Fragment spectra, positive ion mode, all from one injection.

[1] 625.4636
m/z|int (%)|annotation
95.0339|13|C2H7O4+
108.0414|5|C4H7NNaO+
122.0564|5|
207.1585|24|
239.1492|15|
251.1730|39|C12H24N2NaO2+
252.1757|4|
294.2272|8|
324.2260|100|C15H31N3NaO3+
325.2281|18|
Annotation: Tentative composition C30H62N6NaO6+. Observed at 11.4 min.

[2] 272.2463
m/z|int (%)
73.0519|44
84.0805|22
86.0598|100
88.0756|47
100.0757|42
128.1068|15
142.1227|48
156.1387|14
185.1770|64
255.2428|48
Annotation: Not annotated. Observed at 11.4 min.

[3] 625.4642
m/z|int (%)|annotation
95.0345|13|
108.0420|7|C4H7NNaO+
110.0584|5|
207.1594|23|
239.1491|16|
251.1733|45|C12H24N2NaO2+
252.1763|6|
294.2284|11|C15H28N5O+
324.2262|100|
325.2299|18|
Annotation: Tentative composition C30H62N6NaO6+. Observed at 11.4 min.

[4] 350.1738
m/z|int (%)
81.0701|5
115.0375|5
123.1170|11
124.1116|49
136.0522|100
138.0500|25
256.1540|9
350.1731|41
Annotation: By mass alone: 124.1116 C8H14N+, 123.1170 C9H15+. Observed at 11.4 min.

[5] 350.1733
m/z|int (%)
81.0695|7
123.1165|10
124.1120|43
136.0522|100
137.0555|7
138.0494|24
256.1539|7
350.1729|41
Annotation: By mass alone: 124.1120 C8H14N+, 123.1165 C9H15+, 81.0695 C6H9+. Formula candidates: C15H29NO6P+ (74% of fragment height). Observed at 11.4 min.

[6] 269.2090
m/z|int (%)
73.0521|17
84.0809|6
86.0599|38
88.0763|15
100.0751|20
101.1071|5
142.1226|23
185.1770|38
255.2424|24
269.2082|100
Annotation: No confident match or formula. Observed at 11.4 min.

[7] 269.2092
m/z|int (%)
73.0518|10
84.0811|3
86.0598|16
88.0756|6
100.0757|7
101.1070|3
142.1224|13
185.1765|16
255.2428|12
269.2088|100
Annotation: No confident match or formula. Observed at 11.4 min.

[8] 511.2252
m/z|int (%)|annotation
83.0490|9|C5H7O+
91.0541|28|C7H7+
119.0854|100|C9H11+
120.0887|6|
175.0163|6|
215.0474|24|C9H12O4P+
393.1468|16|
511.2249|61|precursor
Annotation: Tentative composition C29H36O6P+. Observed at 11.6 min.
Possible structures for C29H35O6P [M+H]+ (probability): CC(C)(c1ccccc1)c1ccc(OP2(=O)OCC(CO)(CO)CO2)c(C(C)(C)c2ccccc2)c1 (in silico) 10%; none of these 90%

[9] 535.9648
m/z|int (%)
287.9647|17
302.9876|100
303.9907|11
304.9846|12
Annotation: Likely inorganic or metal-containing ion. Observed at 11.6 min.

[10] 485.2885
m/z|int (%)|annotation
95.0852|5|C7H11+
98.9841|11|H4O4P+
155.0101|11|C3H8O5P+
313.2743|100|C19H37O3+
314.2784|18|
449.2662|5|C22H42O7P+ (2 H2O lost)
Annotation: Likely the lipid LPG 16:0 (C22H45O9P, [M+H]+). Observed at 11.6 min.

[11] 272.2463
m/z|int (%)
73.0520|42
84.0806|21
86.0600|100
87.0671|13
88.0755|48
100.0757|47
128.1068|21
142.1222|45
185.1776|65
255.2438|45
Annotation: Not annotated. Observed at 11.6 min.

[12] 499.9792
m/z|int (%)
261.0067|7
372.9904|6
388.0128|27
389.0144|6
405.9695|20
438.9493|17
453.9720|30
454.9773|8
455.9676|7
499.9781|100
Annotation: Likely inorganic or metal-containing ion. Observed at 11.6 min.

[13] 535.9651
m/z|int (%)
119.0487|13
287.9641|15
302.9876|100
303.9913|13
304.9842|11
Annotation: Likely inorganic or metal-containing ion. Observed at 11.6 min.

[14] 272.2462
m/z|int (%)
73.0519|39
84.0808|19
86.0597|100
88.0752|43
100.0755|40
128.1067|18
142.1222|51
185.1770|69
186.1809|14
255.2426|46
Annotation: No confident match or formula. Observed at 11.6 min.

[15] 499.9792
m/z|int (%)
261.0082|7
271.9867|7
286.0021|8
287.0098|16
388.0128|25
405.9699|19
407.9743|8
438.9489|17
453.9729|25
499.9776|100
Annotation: Likely inorganic or metal-containing ion. This scan alone may not settle the call. Observed at 11.6 min.

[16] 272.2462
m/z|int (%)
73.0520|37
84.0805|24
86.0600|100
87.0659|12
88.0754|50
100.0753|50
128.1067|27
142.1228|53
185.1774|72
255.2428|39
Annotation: No confident match or formula. Observed at 11.7 min.

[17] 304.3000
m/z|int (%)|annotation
73.0522|4|
86.0594|7|
91.0540|68|C7H7+
92.0573|5|
142.1221|4|
185.1776|11|
212.2374|17|C14H30N+ (C7H8 lost)
255.2422|4|
272.2458|8|
304.2998|100|precursor
Annotation: Likely Benzododecinium, CCCCCCCCCCCC[N+](C)(C)Cc1ccccc1 or a close isomer (C21H38N, [M]+). Class: Benzene and substituted derivatives. Observed at 11.7 min.
Possible structures for C21H38N [M]+ (probability): Benzododecinium, CCCCCCCCCCCC[N+](C)(C)Cc1ccccc1 84%; none of these 16%

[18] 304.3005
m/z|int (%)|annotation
91.0539|100|C7H7+
92.0574|7|
212.2371|24|C14H30N+ (C7H8 lost)
213.2403|4|
304.2996|99|precursor
Annotation: Likely Benzododecinium, CCCCCCCCCCCC[N+](C)(C)Cc1ccccc1 or a close isomer (C21H38N, [M]+). Class: Benzene and substituted derivatives. This scan alone may not settle the call. Observed at 11.7 min.
Possible structures for C21H38N [M]+ (probability): Benzododecinium, CCCCCCCCCCCC[N+](C)(C)Cc1ccccc1 90%; none of these 10%

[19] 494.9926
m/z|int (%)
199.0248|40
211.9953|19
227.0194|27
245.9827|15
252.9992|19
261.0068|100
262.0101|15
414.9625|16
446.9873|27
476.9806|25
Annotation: Probably not a sample metabolite as such: iron adduct ion, FeC18H17NO10S+. Observed at 11.8 min.

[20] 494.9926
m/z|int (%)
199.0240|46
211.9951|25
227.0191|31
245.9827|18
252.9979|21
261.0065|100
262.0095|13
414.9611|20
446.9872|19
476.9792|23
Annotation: Probably not a sample metabolite as such: iron adduct ion, FeC18H17NO10S+. Observed at 11.8 min.

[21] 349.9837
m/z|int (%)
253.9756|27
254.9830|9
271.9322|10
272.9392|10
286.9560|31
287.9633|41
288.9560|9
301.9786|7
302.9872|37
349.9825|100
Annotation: Likely inorganic or metal-containing ion. Observed at 11.9 min.

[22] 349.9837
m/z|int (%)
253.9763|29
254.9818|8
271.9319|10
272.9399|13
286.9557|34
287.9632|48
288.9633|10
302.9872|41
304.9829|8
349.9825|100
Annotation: Likely inorganic or metal-containing ion. Observed at 11.9 min.

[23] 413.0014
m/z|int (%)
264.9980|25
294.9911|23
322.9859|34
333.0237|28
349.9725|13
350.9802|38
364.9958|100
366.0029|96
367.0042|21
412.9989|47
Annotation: Likely metal adduct ion. Observed at 12.0 min.

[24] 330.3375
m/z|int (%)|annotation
84.9597|3|
88.0757|13|C4H10NO+
106.0863|9|C4H12NO2+
150.0582|6|
312.3273|6|
330.3369|100|precursor
Annotation: The ion is C20H44NO2+. Observed at 12.0 min.
Possible structures (probability): eicosanoate, CCCCCCCCCCCCCCCCCCCC(=O)O as [M+NH4]+ 30%; 2-[hexadecyl(2-hydroxyethyl)amino]ethanol, CCCCCCCCCCCCCCCCN(CCO)CCO as [M+H]+ 9%; Methyl nonadecanoate, CCCCCCCCCCCCCCCCCCC(=O)OC as [M+NH4]+ 5%; none of these 56%

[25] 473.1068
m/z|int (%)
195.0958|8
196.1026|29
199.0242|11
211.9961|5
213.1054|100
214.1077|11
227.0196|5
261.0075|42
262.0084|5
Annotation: No confident match or formula. Observed at 12.0 min.

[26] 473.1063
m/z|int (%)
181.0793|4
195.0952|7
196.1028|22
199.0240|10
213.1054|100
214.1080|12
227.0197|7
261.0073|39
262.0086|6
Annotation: Unknown. Observed at 12.1 min.

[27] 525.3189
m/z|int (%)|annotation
81.0693|7|C6H9+
83.0850|8|C6H11+
95.0856|11|C7H11+
97.1012|7|C7H13+
98.9842|12|H4O4P+
155.0102|13|C3H8O5P+
173.0211|7|C3H10O6P+
353.3053|100|C22H41O3+
354.3103|17|
489.2967|10|C25H46O7P+ (2 H2O lost)
Annotation: Ion C25H50O9P+, likely [M+H]+ of C25H49O9P; structure open. Class: Glycerophospholipids. Observed at 12.6 min.

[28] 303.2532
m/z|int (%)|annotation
71.0855|16|C5H11+
81.0694|15|C6H9+
85.1011|25|C6H13+
86.0598|15|
95.0852|51|C7H11+
109.1007|20|C8H13+
185.1777|18|
211.2058|100|C14H27O+ (C3H8O3 lost)
285.2420|92|C17H33O3+ (H2O lost)
286.2458|17|
Annotation: Tentatively the lipid MG 14:0 (C17H34O4, [M+H]+). Observed at 13.0 min.

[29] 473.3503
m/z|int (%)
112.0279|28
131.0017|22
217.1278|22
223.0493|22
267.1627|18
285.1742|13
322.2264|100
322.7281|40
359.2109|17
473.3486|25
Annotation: Unassigned. Observed at 13.0 min.

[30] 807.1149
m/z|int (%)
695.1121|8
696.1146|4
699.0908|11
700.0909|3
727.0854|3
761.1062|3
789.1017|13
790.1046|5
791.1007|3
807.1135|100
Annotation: Neutral losses: H2O to 789.1017, CH2O2 to 761.1062. Observed at 13.4 min.

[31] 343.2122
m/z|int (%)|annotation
111.0074|22|C5H3O3+
139.0022|100|
140.0061|5|
157.0127|72|C6H5O5+
158.0159|4|
213.0758|12|C10H13O5+
Annotation: [M+H]+ of C18H30O6; a weak lead is tributyl (Z)-prop-1-ene-1,2,3-tricarboxylate, CCCCOC(=O)C=C(CC(=O)OCCCC)C(=O)OCCCC or something close to it. Class: Carboxylic acids and derivatives. Observed at 14.4 min.

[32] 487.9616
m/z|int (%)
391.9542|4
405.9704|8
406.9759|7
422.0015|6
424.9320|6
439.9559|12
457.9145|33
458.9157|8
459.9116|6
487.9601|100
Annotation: Likely inorganic or metal-containing ion. Observed at 14.4 min.

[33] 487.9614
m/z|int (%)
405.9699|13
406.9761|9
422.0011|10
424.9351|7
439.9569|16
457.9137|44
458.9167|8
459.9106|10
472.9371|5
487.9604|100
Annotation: Likely inorganic or metal-containing ion. Observed at 14.5 min.

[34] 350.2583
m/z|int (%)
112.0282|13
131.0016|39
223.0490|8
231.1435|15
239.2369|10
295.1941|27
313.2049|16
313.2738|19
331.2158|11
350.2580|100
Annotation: Unassigned. Observed at 14.6 min.

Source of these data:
Species: Burkholderia
Instrument: impact
Sample metadata: strain: Burkholderia cenocepacia K56-2; extract: ethyl acetate; medium: LB; genotype: hmgA variant
Dataset: Burkholderia trimethoprim LB
Keywords: Burkholderia, Trimethoprim
